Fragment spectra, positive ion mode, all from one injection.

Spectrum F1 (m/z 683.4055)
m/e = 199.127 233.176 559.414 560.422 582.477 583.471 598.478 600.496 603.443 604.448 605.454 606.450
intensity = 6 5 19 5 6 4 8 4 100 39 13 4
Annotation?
Ion C31H64NaO12S+, likely [M+Na]+ of C31H64O12S; structure open. This scan alone may not settle the call. Eluted at 493 s.
Ranked candidates for C31H64O12S [M+Na]+: CCCCCCCCCCCCCCCOCCOCCOCCOCCOCCOCCOCCOCCOS(=O)(=O)O (in silico): 0.13; not listed: 0.87
Assigned peaks: m/z 603.443 C31H64NaO9+ (SO3 lost); m/z 559.414 C29H60NaO8+ (C2H4O4S lost); m/z 233.176 C12H25O4+; m/z 199.127 C9H20NaO3+

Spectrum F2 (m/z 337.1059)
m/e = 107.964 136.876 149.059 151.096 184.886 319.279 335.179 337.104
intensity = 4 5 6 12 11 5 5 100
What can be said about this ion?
The ion is C18H18NaO5+. Another ion of the same compound would help confirm this. Eluted at 542 s.

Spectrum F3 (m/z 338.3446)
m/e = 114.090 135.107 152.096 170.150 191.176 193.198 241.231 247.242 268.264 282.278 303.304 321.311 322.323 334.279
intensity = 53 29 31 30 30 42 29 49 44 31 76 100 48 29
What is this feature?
A weak lead: FA 22:1 amide, C22H43NO, [M+H]+. Eluted at 505 s.
Assigned peaks: m/z 321.311 C22H41O+ (NH3 lost); m/z 303.304 C22H39+ (H2O + NH3 lost); m/z 282.278 C18H36NO+ (C4H8 lost); m/z 268.264 C17H34NO+ (C5H10 lost); m/z 114.090 C6H12NO+

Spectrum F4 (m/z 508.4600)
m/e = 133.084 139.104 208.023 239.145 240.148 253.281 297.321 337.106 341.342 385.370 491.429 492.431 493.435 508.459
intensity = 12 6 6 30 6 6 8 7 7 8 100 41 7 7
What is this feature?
Ion C28H62NO6+, likely [M+NH4]+ of C28H58O6; structure open. This scan alone may not settle the call. Eluted at 517 s.
Ranked candidates for C28H58O6 [M+NH4]+: 2-[2-[2-[2-(2-octadecoxyethoxy)ethoxy]ethoxy]ethoxy]ethanol, CCCCCCCCCCCCCCCCCCOCCOCCOCCOCCOCCO: 0.36; not listed: 0.64
Assigned peaks: m/z 508.459 precursor; m/z 491.429 C28H59O6+ (NH3 lost); m/z 239.145 C10H23O6+

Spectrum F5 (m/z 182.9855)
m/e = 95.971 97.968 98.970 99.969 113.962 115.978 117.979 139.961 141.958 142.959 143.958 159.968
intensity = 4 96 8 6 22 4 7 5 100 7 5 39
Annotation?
Reads as inorganic or metal-containing ion. Eluted at 600 s.

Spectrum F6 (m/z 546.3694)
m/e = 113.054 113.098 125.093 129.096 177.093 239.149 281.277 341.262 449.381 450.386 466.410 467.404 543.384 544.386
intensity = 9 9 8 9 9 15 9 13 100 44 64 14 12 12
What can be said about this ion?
Best ion formula, uncertain: C25H56NO9S+. This scan alone may not settle the call. Eluted at 484 s.

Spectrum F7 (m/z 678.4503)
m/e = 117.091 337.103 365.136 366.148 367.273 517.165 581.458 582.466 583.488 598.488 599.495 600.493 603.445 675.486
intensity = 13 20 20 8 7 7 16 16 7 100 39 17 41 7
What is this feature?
Best ion formula, uncertain: C31H68NO12S+. Another ion of the same compound would help confirm this. Eluted at 494 s.

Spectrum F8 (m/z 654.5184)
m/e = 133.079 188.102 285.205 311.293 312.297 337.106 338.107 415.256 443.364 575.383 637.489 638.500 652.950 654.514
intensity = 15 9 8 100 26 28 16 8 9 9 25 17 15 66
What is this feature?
Tentatively CCCCCCCCCCCCCCCCCC(=O)OCCOCCOCCOCCOCCOCCOCCOCCO or a related isomer (C34H68O10, [M+NH4]+). Eluted at 491 s.
Ranked candidates for C34H68O10 [M+NH4]+: CCCCCCCCCCCCCCCCCC(=O)OCCOCCOCCOCCOCCOCCOCCOCCO: 0.68; not listed: 0.32
Assigned peaks: m/z 654.514 precursor; m/z 637.489 C34H69O10+ (NH3 lost); m/z 415.256 C18H39O10+; m/z 311.293 C20H39O2+; m/z 285.205 C16H29O4+

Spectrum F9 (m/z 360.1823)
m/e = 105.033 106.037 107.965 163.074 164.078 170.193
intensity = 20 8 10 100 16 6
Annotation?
[M+NH4]+ of C20H22O5; probably Di(propylene glycol) dibenzoate, CC(COCC(C)OC(=O)c1ccccc1)OC(=O)c1ccccc1 or a near isomer. Eluted at 519 s.
Ranked candidates for C20H22O5 [M+NH4]+: Di(propylene glycol) dibenzoate, CC(COCC(C)OC(=O)c1ccccc1)OC(=O)c1ccccc1: 0.34; 2-(2-benzoyloxypropoxy)propyl benzoate, CC(COC(=O)c1ccccc1)OCC(C)OC(=O)c1ccccc1: 0.14; 2-(1-benzoyloxypropan-2-yloxy)propyl benzoate, CC(COC(=O)c1ccccc1)OC(C)COC(=O)c1ccccc1: 0.06; 3-(3-benzoyloxypropoxy)propyl benzoate, O=C(OCCCOCCCOC(=O)c1ccccc1)c1ccccc1: 0.04; not listed: 0.42
Assigned peaks: m/z 163.074 C10H11O2+ (C10H15NO3 lost); m/z 105.033 C7H5O+

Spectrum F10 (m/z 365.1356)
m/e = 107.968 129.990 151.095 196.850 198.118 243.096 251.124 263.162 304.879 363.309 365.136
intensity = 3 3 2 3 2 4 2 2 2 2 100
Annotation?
Best ion formula, uncertain: C20H22NaO5+. This scan alone may not settle the call. Eluted at 538 s.

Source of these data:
Species: Homo sapiens
Mass spectrometer: maXis
Study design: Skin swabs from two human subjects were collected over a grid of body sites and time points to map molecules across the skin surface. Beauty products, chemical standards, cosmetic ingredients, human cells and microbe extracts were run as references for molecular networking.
Material: skin swab
Title: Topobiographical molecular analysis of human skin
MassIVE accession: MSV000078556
